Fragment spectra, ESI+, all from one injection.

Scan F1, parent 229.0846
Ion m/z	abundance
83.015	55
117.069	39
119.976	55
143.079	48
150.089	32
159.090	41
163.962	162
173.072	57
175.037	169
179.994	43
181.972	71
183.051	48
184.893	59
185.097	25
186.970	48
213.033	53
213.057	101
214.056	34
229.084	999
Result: Ion formula probably C14H13O3+. This scan alone may not settle the call. It comes off at 12.2 min.

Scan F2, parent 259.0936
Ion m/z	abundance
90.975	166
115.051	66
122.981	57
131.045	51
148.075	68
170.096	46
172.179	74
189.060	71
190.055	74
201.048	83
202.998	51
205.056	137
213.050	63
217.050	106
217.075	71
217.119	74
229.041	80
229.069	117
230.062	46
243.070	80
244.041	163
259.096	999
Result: Neutral losses: C2H6O to 213.050. No confident formula. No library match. It comes off at 12.2 min.

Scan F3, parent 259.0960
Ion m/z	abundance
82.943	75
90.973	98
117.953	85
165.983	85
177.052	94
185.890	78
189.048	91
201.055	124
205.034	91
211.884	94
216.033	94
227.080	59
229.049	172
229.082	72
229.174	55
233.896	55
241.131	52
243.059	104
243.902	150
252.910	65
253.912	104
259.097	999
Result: Ion formula probably C15H15O4+. It comes off at 12.3 min.

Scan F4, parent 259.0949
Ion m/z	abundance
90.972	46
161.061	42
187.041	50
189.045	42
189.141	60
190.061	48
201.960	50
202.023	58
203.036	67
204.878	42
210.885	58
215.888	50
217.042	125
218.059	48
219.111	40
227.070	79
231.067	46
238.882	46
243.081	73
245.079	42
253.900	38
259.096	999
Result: Ion formula C15H15O4+; adduct and structure open. This scan alone may not settle the call. It comes off at 12.3 min.

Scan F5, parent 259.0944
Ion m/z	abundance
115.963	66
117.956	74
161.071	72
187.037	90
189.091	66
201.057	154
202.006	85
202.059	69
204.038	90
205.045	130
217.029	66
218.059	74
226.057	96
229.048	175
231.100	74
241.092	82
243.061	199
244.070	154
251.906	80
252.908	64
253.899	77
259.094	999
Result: Ion formula C15H15O4+; adduct and structure open. This scan alone may not settle the call. It comes off at 12.3 min.

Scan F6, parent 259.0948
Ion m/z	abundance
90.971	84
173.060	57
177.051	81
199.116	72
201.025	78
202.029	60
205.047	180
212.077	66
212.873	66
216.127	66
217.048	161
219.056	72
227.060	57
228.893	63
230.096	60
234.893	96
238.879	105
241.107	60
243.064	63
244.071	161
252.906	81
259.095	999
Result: Ion formula C15H15O4+; adduct and structure open. This scan alone may not settle the call. It comes off at 12.4 min.

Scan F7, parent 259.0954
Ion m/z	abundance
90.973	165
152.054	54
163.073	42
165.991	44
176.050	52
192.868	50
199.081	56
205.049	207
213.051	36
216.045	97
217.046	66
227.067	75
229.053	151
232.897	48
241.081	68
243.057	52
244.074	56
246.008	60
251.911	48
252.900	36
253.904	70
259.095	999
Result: Ion formula probably C15H15O4+. It comes off at 12.4 min.

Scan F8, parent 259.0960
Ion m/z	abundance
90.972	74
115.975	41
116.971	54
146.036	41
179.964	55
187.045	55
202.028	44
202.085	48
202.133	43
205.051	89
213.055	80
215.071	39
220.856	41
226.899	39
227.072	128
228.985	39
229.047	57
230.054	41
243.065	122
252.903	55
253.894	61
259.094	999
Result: Ion formula probably C15H15O4+. It comes off at 12.4 min.

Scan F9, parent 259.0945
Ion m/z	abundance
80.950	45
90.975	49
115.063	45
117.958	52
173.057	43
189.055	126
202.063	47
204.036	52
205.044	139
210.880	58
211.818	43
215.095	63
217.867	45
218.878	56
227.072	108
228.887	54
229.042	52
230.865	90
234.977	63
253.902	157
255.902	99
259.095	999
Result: Ion formula C15H15O4+; adduct and structure open. This scan alone may not settle the call. It comes off at 12.4 min.

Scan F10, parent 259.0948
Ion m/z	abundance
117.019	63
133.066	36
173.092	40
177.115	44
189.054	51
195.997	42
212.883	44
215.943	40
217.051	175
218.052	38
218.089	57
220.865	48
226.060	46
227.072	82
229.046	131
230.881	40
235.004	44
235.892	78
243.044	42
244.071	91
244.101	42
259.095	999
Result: Ion formula C15H15O4+; adduct and structure open. This scan alone may not settle the call. It comes off at 12.4 min.

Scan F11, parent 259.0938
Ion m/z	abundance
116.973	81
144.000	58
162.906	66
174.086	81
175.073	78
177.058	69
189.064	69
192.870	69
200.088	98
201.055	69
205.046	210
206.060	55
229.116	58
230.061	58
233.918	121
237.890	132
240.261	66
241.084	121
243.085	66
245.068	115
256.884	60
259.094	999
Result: Ion formula C15H15O4+; adduct and structure open. This scan alone may not settle the call. It comes off at 12.4 min.

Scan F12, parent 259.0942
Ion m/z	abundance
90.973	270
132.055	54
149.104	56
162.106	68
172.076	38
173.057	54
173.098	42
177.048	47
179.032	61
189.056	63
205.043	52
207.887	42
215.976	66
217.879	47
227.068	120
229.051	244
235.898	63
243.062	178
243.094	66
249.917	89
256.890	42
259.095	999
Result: Ion formula C15H15O4+; adduct and structure open. This scan alone may not settle the call. It comes off at 12.5 min.

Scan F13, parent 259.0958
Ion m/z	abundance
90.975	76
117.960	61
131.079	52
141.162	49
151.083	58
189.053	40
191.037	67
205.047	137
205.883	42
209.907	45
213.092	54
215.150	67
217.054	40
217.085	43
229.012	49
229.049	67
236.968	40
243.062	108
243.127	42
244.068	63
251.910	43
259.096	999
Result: Ion formula C15H15O4+; adduct and structure open. It comes off at 12.5 min.

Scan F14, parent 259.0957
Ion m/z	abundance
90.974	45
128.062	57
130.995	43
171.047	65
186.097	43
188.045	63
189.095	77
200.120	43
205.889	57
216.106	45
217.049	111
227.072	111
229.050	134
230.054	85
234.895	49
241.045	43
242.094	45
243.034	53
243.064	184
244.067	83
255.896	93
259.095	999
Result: Ion C15H15O4+, likely [M+H]+ of C15H14O4; structure open. It comes off at 12.5 min.

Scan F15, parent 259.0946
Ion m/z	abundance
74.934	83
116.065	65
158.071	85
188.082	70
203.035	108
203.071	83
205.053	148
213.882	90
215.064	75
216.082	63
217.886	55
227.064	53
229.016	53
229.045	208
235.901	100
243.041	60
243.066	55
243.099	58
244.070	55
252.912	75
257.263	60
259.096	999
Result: Ion formula C15H15O4+; adduct and structure open. This scan alone may not settle the call. It comes off at 12.5 min.

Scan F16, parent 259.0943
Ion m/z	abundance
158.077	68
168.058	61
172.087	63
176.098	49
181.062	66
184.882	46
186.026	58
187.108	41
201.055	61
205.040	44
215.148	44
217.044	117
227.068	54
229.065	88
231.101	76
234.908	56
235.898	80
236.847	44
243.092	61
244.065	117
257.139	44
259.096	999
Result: Ion formula C15H15O4+; adduct and structure open. This scan alone may not settle the call. It comes off at 12.5 min.

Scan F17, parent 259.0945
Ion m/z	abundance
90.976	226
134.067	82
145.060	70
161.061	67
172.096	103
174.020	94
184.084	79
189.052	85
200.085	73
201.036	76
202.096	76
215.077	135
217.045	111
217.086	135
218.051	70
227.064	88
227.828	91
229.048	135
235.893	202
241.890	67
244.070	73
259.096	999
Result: Ion formula C15H15O4+; adduct and structure open. This scan alone may not settle the call. It comes off at 12.6 min.

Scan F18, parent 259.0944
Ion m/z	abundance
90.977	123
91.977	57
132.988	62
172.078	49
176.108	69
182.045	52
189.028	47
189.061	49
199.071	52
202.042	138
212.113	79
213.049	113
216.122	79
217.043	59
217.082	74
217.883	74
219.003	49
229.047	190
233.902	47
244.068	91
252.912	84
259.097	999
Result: Neutral losses: C2H2O to 217.082, C2H4O2 to 199.071. No confident formula. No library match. It comes off at 12.6 min.

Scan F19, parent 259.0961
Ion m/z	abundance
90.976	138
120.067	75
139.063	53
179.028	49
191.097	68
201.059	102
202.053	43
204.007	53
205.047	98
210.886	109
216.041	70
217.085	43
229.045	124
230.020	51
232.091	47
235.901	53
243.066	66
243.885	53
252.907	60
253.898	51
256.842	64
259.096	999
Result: Ion formula probably C15H15O4+. It comes off at 12.6 min.

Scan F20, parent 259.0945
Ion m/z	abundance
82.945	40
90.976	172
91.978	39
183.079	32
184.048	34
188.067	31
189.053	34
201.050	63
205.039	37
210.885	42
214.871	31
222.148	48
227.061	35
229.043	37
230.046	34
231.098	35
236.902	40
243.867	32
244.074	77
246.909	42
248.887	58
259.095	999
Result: Ion formula C15H15O4+; adduct and structure open. This scan alone may not settle the call. It comes off at 12.7 min.

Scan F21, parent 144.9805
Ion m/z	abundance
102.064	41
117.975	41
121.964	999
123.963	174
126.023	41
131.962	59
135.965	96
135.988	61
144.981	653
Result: Likely inorganic or metal-containing ion. It comes off at 12.7 min.

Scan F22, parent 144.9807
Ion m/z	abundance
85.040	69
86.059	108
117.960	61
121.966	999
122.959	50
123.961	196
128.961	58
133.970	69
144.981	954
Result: Likely inorganic or metal-containing ion. It comes off at 12.7 min.

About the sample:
Species: Citrus sinensis
Instrument: maXis 4G
Preparation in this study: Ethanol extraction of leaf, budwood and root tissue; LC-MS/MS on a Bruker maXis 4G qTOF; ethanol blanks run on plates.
Sample metadata: setting: orchard grove; extract: ethanol; disease rating: 3; strain: Valencia scion; genotype: rootstock Swingle; material: Budwood
Title: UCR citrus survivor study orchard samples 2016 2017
